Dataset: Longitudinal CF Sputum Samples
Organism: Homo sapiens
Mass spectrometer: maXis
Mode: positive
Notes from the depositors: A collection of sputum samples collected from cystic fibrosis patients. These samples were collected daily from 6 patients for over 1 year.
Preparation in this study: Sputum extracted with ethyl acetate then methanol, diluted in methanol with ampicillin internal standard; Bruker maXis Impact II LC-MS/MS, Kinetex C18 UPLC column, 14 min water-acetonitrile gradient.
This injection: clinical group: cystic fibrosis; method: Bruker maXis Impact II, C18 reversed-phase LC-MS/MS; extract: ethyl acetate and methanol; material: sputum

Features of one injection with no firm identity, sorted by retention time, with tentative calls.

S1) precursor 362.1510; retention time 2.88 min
83.0650;10 86.1013;13 110.0739;44 120.0868;9 167.0950;10 180.0460;11(C9H7FNO2+ (C9H14N2O2 lost)) 194.0258;13(C9H5FNO3+ (C9H16N2O lost)) 219.0565;12(C11H8FN2O2+ (C7H13NO2 lost))
220.0761;12 221.0704;29(C11H10FN2O2+ (C7H11NO2 lost)) 261.1039;100 262.1090;15 307.1216;10 318.1593;47(C17H21FN3O2+ (CO2 lost)) 319.1686;9 344.1403;14(C18H19FN3O3+ (H2O lost))
345.1439;10 362.1479;13(precursor)
Result: [M+H]+ of C18H20FN3O4, probably Levofloxacin, CC1COc2c(N3CCN(C)CC3)c(F)cc3c(=O)c(C(=O)O)cn1c23. Estimated probability 0.78.
Possible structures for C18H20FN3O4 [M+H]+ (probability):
Levofloxacin, CC1COc2c(N3CCN(C)CC3)c(F)cc3c(=O)c(C(=O)O)cn1c23 0.78
CC1COc2c(N3CCN(C)CC3)c(F)cn3c(=O)c(C(=O)O)cc1c23 0.06
CC1C(C(=O)O)Oc2c(N3CCN(C)CC3)c(F)cc3c(=O)ccn1c23 0.05
CC1COc2c(F)c(N3CCN(C)CC3)cc3c(=O)c(C(=O)O)cn1c23 0.03
none of these 0.08

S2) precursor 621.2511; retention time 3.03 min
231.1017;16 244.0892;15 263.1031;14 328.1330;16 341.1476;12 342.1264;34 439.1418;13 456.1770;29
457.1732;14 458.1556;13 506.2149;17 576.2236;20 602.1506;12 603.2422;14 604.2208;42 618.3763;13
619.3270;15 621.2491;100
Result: Precursor loses H2O to 603.2422. Formula: undetermined. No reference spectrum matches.

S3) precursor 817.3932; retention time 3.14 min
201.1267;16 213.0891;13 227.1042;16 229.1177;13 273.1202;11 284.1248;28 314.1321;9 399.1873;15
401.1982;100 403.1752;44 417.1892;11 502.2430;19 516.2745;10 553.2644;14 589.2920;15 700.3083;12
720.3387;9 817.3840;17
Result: Formula: undetermined. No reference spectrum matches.

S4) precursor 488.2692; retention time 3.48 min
120.0834;38 129.1036;27 132.1019;17(C6H14NO2+) 197.1281;43(C10H17N2O2+) 201.1259;95(C14H17O+) 213.0921;18(C14H13O2+) 215.1408;100 217.0822;18(C8H13N2O5+)
225.1255;25 229.1181;35(C10H17N2O4+) 242.1505;19(C11H20N3O3+) 243.1330;56(C11H19N2O4+) 247.1232;30(C17H15N2+) 258.1470;18(C16H20NO2+) 260.1559;17 263.1404;16
358.1587;24(C15H24N3O7+ (C6H14N2O lost)) 397.1783;23
Result: Likely formula C21H37N5O8 ([M+H]+, ion C21H38N5O8+). A better scan would help confirm this. Estimated probability 0.84.

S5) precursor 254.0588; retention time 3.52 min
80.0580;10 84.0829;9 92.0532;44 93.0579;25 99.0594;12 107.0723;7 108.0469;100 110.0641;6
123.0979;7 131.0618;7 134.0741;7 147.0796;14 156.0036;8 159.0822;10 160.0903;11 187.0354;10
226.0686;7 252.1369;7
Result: Likely formula C10H11N3O3S ([M+H]+, ion C10H12N3O3S+).

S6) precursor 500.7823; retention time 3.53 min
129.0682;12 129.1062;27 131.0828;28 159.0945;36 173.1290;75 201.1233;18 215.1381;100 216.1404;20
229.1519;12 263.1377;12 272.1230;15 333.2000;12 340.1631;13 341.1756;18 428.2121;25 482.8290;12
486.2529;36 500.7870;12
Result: Formula: undetermined. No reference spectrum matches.

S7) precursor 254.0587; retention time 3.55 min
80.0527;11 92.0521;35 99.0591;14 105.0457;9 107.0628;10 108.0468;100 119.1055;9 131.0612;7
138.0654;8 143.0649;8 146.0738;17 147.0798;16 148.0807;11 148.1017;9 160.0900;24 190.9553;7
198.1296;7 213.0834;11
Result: Likely formula C10H11N3O3S ([M+H]+, ion C10H12N3O3S+).

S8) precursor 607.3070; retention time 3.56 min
84.0532;13 120.0833;61 129.1016;16(C6H13N2O+) 157.1344;100(C8H17N2O+) 177.1036;60 185.1291;76(C9H17N2O2+) 201.0868;95 205.0960;67(C11H13N2O2+)
242.1499;56(C11H20N3O3+) 244.0878;15 249.1208;15 277.1155;46 300.1655;13 318.1741;18(C12H24N5O5+) 328.1577;15 334.1395;18(C16H20N3O5+)
361.2230;34 405.1741;25
Result: Likely formula C28H42N6O9 ([M+H]+, ion C28H43N6O9+). A better scan would help confirm this. Estimated probability 0.75.

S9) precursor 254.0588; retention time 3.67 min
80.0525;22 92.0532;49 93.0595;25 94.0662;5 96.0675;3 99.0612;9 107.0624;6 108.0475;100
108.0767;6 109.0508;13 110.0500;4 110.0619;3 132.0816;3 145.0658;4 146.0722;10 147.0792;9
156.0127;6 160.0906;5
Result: Composition C10H12N3O3S+; not identified further.

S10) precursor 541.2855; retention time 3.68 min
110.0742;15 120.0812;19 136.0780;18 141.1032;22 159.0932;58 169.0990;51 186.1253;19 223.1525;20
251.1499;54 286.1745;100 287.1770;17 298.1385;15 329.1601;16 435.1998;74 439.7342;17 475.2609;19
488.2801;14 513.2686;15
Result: Small ions: 141.1032 C7H13N2O+, 120.0812 C8H10N+. Possible markers: 120.0812 (phenylalanine immonium). Formula: undetermined. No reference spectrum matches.

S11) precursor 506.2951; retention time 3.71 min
110.0780;27 120.0819;16(C8H10N+) 129.0683;12(C10H9+) 136.0756;13(C8H10NO+) 147.0798;9(C10H11O+) 152.0850;9 156.0144;29 167.0918;12
201.1256;11 215.1353;14 217.1368;8 225.0995;8 229.1143;7(C5H17N4O6+) 249.1221;13(C13H17N2O3+) 254.0580;100 358.2070;8(C15H28N5O5+ (C10H12O lost))
434.8616;7 501.2115;7
Result: Likely formula C25H39N5O6 ([M+H]+, ion C25H40N5O6+). A better scan would help confirm this. Estimated probability 0.82.

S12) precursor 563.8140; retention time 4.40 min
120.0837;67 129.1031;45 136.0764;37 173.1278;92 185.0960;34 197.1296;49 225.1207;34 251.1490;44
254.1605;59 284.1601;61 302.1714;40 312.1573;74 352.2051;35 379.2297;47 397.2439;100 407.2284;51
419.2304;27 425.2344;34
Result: Small ions: 136.0764 C8H10NO+, 129.1031 C6H13N2O+. Possible markers: 136.0764 (tyrosine immonium). Formula: undetermined. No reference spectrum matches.

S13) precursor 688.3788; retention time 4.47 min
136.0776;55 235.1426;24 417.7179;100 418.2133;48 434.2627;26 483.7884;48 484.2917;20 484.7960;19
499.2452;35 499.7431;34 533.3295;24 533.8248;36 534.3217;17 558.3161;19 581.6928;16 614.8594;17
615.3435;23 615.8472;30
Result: Formula: undetermined. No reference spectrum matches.

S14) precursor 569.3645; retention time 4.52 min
120.0867;10 129.1047;19 201.1220;47(C9H17N2O3+) 214.1577;14(C15H20N+) 227.1713;9 228.1760;8(C16H22N+) 229.1169;36 229.1554;100(C11H21N2O3+)
230.1611;8 242.1506;13 327.2421;8(C21H31N2O+) 339.1998;9 440.3220;21(C22H42N5O4+ (C5H7NO3 lost)) 455.3100;13 470.2601;9(C21H36N5O7+ (C6H13N lost)) 471.2655;8
474.2917;8 555.3754;8
Result: Ion formula probably C27H49N6O7+. A better scan would help confirm this. Estimated probability 0.79.

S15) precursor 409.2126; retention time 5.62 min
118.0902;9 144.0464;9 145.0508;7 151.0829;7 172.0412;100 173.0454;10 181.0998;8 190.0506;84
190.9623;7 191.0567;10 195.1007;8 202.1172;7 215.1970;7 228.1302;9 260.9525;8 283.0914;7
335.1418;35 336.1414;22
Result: Ion formula probably C24H29N2O4+. A better scan would help confirm this. Much of the strong signal is not assigned to this ion.

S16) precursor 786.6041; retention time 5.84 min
143.0804;4 184.0745;27 337.2663;5 339.2957;5 352.2750;6 367.1706;10 486.7973;5 518.9849;4
526.3243;4 603.5273;19 604.5402;8 605.5474;100(C39H73O4+ (C5H12NO4P lost)) 606.5645;11(C42H72NO+ (C2H13O7P lost)) 691.4787;5 696.7849;5 735.0594;4
784.5873;5 784.6273;9
Result: Ion formula probably C44H85NO8P+. A better scan would help confirm this. Estimated probability 0.90.

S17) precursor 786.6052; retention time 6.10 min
184.0763;21 189.0882;3 231.0589;3 281.1328;3 393.0736;3 415.2274;3 439.2136;4 559.2904;5
602.5275;5 603.5327;22(C39H71O4+ (C5H14NO4P lost)) 604.5292;11(C38H70NO4+ (C6H15O4P lost)) 605.5502;100(C39H73O4+ (C5H12NO4P lost)) 606.5530;12 640.0309;3 671.0156;4 708.0718;5
784.5759;5 786.5966;21(precursor)
Result: Ion formula probably C44H85NO8P+. A better scan would help confirm this. Estimated probability 0.75.

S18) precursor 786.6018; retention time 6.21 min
136.0788;4 171.1174;5(C13H15+) 184.0746;46 203.0990;6 339.2910;5 350.2649;3 352.2861;4 376.2140;3
491.3105;3 508.2938;4 555.7969;4 603.5344;34(C39H71O4+ (C5H14NO4P lost)) 604.5366;14 604.8066;5 605.5477;100(C39H73O4+ (C5H12NO4P lost)) 606.5662;7
784.5839;7 786.6052;16(precursor)
Result: Ion formula probably C44H85NO8P+. A better scan would help confirm this. Estimated probability 0.82.

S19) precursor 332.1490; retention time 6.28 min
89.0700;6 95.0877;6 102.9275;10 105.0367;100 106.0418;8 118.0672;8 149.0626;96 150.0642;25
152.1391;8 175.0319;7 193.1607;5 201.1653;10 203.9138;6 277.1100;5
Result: Composition C18H22NO5+; not identified further. A better scan would help confirm this. Much of the strong signal is not assigned to this ion.

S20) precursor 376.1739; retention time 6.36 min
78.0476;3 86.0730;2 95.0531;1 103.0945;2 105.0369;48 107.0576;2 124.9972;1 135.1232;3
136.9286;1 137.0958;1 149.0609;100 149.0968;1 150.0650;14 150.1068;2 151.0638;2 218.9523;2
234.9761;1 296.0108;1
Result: Composition C20H26NO6+; not identified further. A better scan would help confirm this.

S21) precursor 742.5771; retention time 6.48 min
135.1235;7 184.0748;100 185.0755;18 204.0905;7 209.0772;7 247.2049;7(C17H27O+) 258.1234;7(C12H21NO3P+) 261.1528;7
313.2644;9 459.2157;7 468.1952;7 603.5310;36(C39H71O4+ (C3H10NO3P lost)) 604.5339;14 605.5440;16 606.5436;13(C38H72NO4+ (C4H9O3P lost)) 683.5100;7
688.3683;6 742.5867;7
Result: Probably PC O-34:3, C42H80NO7P, as [M+H]+. A better scan would help confirm this. Estimated probability 0.76.

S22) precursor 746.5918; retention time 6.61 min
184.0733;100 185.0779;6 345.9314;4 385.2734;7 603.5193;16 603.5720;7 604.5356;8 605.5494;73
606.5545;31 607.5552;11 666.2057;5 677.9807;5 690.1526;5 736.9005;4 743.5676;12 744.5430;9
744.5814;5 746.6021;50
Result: Ranked ion formulas (unconfirmed): C45H80NO7+, score 0.34. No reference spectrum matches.

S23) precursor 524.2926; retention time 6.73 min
86.0968;4 99.0459;2 125.0015;3 167.9850;3 173.0279;4 184.0745;100 184.1345;3 185.0735;4
247.2435;2 249.1821;3 270.1388;2 278.9471;3 339.2880;27(C21H39O3+ (C3H8NO6P lost)) 368.3925;2 426.1745;2 441.6766;3
463.2359;4 481.2249;3
Result: A weak lead: LPS 18:1, C24H46NO9P, [M+H]+. A better scan would help confirm this. Estimated probability 0.69.

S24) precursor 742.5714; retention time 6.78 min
93.0746;3 125.0108;3 147.9841;4 183.1133;4 184.0738;100 185.0799;4 265.2520;4 269.1299;3
298.2155;5 302.3130;5 322.1685;5 424.2420;3 438.3152;3 513.3091;3 603.5359;19(C39H71O4+ (C3H10NO3P lost)) 604.5249;13
605.5507;13(C39H73O4+ (C3H8NO3P lost)) 616.1736;5
Result: Probably PC O-34:3, C42H80NO7P, as [M+H]+. Estimated probability 0.75.

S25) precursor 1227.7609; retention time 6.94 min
104.1075;5(C5H14NO+) 138.0575;9 168.0662;16(C8H10NO3+) 204.0841;12 366.1395;100(C14H24NO10+) 367.1349;11 504.5106;7(C34H66NO+) 515.8959;5
520.5068;12 521.5100;8 528.1815;7 530.1868;5 629.5323;5 682.5477;9 690.2261;6 1006.6852;5(C49H100NO19+)
1084.3102;6 1103.7571;5
Result: Ion formula probably C60H111N2O23+. A better scan would help confirm this. Estimated probability 0.73.
Possible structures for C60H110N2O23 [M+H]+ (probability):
Gb4Cer d18:1/16:0, CCCCCCCCCCCCCC=CC(O)C(COC1OC(CO)C(OC2OC(CO)C(OC3OC(CO)C(O)C(OC4OC(CO)C(O)C(O)C4NC(C)=O)C3O)C(O)C2O)C(O)C1O)NC(=O)CCCCCCCCCCCCCCC 0.09
GA1 d18:1/16:0, CCCCCCCCCCCCCC=CC(O)C(COC1OC(CO)C(OC2OC(CO)C(OC3OC(CO)C(O)C(OC4OC(CO)C(O)C(O)C4O)C3NC(C)=O)C(O)C2O)C(O)C1O)NC(=O)CCCCCCCCCCCCCCC 0.06
GA1 d20:1/14:0, CCCCCCCCCCCCCCCC=CC(O)C(COC1OC(CO)C(OC2OC(CO)C(OC3OC(CO)C(O)C(OC4OC(CO)C(O)C(O)C4O)C3NC(C)=O)C(O)C2O)C(O)C1O)NC(=O)CCCCCCCCCCCCC 0.04
none of these 0.81
